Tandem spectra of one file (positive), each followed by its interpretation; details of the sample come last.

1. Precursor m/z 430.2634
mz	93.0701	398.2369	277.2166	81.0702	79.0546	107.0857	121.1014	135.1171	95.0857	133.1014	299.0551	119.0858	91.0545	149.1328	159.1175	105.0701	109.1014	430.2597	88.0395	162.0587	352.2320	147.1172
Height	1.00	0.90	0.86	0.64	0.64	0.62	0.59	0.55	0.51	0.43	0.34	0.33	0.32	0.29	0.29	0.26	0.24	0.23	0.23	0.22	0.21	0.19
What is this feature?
Mass differences fit CH4O to 398.2369. Candidate ion formulas, none certain: C22H40NO5S+ (96% of fragment height). If C22H40NO5S+: peaks explained: 398.2369 C21H36NO4S+, 352.2320 C20H34NO2S+, 277.2166 C18H29O2+, 162.0587 C6H12NO2S+, 159.1175 C12H15+, 149.1328 C11H17+, 147.1172 C11H15+, 135.1171 C10H15+, 133.1014 C10H13+, 121.1014 C9H13+, 119.0858 C9H11+, 109.1014 C8H13+, 107.0857 C8H11+, 105.0701 C8H9+, 95.0857 C7H11+, 93.0701 C7H9+, 91.0545 C7H7+, 88.0395 C3H6NO2+, 81.0702 C6H9+, 79.0546 C6H7+. Elutes at 595 s.

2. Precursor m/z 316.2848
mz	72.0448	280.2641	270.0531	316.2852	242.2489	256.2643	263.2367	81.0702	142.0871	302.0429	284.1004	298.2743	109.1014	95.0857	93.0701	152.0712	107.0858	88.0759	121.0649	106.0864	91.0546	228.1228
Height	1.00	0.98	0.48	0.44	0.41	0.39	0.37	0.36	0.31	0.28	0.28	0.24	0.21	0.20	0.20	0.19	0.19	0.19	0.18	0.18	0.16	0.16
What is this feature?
Ion C18H38NO3+, likely [M+H]+ of C18H37NO3; structure open. Confidence 0.77. Elutes at 601 s.
Peak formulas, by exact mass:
  316.2852: C18H38NO3+ (precursor)
  298.2743: C18H36NO2+ loss of H2O
  280.2641: C18H34NO+ loss of 2 H2O
  263.2367: C18H31O+ loss of 2 H2O + NH3
  256.2643: C16H34NO+ loss of C2H4O2
  242.2489: C15H32NO+ loss of C3H6O2
  142.0871: C7H12NO2+
  121.0649: C8H9O+
  109.1014: C8H13+
  107.0858: C8H11+
  106.0864: C4H12NO2+
  95.0857: C7H11+
  93.0701: C7H9+
  91.0546: C7H7+
  88.0759: C4H10NO+
  81.0702: C6H9+
  72.0448: C3H6NO+

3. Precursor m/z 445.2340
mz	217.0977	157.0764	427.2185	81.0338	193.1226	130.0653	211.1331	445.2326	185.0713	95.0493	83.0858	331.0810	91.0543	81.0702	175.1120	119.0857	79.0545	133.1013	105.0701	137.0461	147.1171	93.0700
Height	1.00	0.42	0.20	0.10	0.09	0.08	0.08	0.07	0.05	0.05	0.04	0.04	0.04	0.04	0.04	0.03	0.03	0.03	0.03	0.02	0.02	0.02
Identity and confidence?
Small ions: 157.0764 C10H9N2+, 130.0653 C9H8N+, 81.0338 C5H5O+. Candidate ion formulas, none certain: C24H33N2O6+ (86% of fragment height). Elutes at 603 s.

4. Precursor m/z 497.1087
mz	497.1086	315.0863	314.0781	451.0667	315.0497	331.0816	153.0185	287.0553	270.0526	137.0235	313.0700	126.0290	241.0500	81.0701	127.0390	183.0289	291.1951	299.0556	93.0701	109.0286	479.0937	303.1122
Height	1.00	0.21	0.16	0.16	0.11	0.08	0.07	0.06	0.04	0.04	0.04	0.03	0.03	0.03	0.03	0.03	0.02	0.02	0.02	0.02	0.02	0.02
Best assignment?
Ion C25H21O11+, likely [M+H]+ of C25H20O11; structure open. Confidence 0.76. Elutes at 605 s.
Peak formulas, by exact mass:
  497.1086: C25H21O11+ (precursor)
  451.0667: C23H15O10+ loss of C2H6O
  331.0816: C17H15O7+
  315.0863: C17H15O6+
  315.0497: C16H11O7+
  314.0781: C17H14O6+•
  313.0700: C17H13O6+
  299.0556: C16H11O6+
  287.0553: C15H11O6+
  270.0526: C15H10O5+•
  241.0500: C14H9O4+
  183.0289: C8H7O5+
  153.0185: C7H5O4+
  137.0235: C7H5O3+
  127.0390: C6H7O3+
  109.0286: C6H5O2+
  93.0701: C7H9+
  81.0701: C6H9+

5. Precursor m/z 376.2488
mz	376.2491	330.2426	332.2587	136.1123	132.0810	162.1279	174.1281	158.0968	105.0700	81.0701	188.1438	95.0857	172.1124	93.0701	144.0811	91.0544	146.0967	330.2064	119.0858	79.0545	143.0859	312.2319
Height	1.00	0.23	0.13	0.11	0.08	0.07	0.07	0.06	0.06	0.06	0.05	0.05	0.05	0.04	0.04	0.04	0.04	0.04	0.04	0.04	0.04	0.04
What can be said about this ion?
[M+H]+ of C22H33NO4, probably Neotuberostemonine, CCC1C2CCCCN3C(C4CC(C)C(=O)O4)CC(C4C(C)C(=O)OC14)C23. Confidence 0.78. Elutes at 607 s.
Peak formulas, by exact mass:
  376.2491: C22H34NO4+ (precursor)
  332.2587: C21H34NO2+ loss of CO2
  330.2426: C21H32NO2+ loss of CH2O2
  330.2064: C20H28NO3+ loss of C2H6O
  312.2319: C21H30NO+ loss of CH2O2 + H2O
  188.1438: C13H18N+
  174.1281: C12H16N+
  172.1124: C12H14N+
  162.1279: C11H16N+
  158.0968: C11H12N+
  146.0967: C10H12N+
  144.0811: C10H10N+
  143.0859: C11H11+
  136.1123: C9H14N+
  132.0810: C9H10N+
  119.0858: C9H11+
  105.0700: C8H9+
  95.0857: C7H11+
  93.0701: C7H9+
  91.0544: C7H7+
  81.0701: C6H9+
  79.0545: C6H7+
Candidates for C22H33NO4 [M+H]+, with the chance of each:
  78% Neotuberostemonine, CCC1C2CCCCN3C(C4CC(C)C(=O)O4)CC(C4C(C)C(=O)OC14)C23
  22% not listed

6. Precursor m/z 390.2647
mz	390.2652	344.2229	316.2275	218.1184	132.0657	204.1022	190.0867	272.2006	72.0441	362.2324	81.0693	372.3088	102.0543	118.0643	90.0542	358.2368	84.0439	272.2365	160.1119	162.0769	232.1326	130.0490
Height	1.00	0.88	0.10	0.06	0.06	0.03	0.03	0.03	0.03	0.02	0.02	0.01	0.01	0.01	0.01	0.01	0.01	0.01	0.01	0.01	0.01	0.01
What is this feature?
Ion formula probably C23H36NO4+. Confidence 0.88. Elutes at 608 s.
Peak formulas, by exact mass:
  390.2652: C23H36NO4+ (precursor)
  344.2229: C21H30NO3+ loss of C2H6O
  316.2275: C20H30NO2+ loss of C3H6O2
  218.1184: C13H16NO2+
  132.0657: C5H10NO3+

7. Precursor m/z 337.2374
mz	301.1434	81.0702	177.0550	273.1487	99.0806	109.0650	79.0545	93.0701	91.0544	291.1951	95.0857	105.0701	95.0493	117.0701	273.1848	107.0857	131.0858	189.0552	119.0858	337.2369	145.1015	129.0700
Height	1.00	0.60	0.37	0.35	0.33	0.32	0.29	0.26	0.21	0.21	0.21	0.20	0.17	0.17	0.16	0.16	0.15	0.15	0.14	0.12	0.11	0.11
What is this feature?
Ion formula C20H33O4+; adduct and structure open. Confidence 1.00. Elutes at 609 s.
Peak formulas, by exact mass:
  337.2369: C20H33O4+ (precursor)
  291.1951: C18H27O3+ loss of C2H6O
  273.1848: C18H25O2+ loss of C2H8O2
  177.0550: C10H9O3+
  145.1015: C11H13+
  131.0858: C10H11+
  129.0700: C10H9+
  119.0858: C9H11+
  117.0701: C9H9+
  109.0650: C7H9O+
  107.0857: C8H11+
  105.0701: C8H9+
  99.0806: C6H11O+
  95.0857: C7H11+
  95.0493: C6H7O+
  93.0701: C7H9+
  91.0544: C7H7+
  81.0702: C6H9+
  79.0545: C6H7+

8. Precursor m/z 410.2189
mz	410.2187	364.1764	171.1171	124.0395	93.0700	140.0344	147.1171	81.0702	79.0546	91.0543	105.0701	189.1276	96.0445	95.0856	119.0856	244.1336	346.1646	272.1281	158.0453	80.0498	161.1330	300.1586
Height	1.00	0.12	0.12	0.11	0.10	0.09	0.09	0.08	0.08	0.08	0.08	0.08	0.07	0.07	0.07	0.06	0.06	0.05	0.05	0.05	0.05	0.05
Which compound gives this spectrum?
Mass differences fit C2H6O to 364.1764. Candidate ion formulas, none certain: C21H32NO7+ (96% of fragment height). Top candidate: [M+H]+ of C21H31NO7. If C21H32NO7+: fragments: 364.1764 C19H26NO6+, 346.1646 C19H24NO5+, 300.1586 C18H22NO3+, 244.1336 C15H18NO2+, 189.1276 C13H17O+, 171.1171 C13H15+, 161.1330 C12H17+, 158.0453 C6H8NO4+, 147.1171 C11H15+, 140.0344 C6H6NO3+, 124.0395 C6H6NO2+, 119.0856 C9H11+, 105.0701 C8H9+, 96.0445 C5H6NO+, 95.0856 C7H11+, 93.0700 C7H9+, 91.0543 C7H7+, 81.0702 C6H9+, 80.0498 C5H6N+, 79.0546 C6H7+. Elutes at 611 s.

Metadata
Study organism: Solanum lycopersicum
Instrument: Q Exactive
Method: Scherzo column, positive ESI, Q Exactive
Material: soil
Extract: methanol-water (1:1)
Dataset: Tomato Endophyte Positive Mode
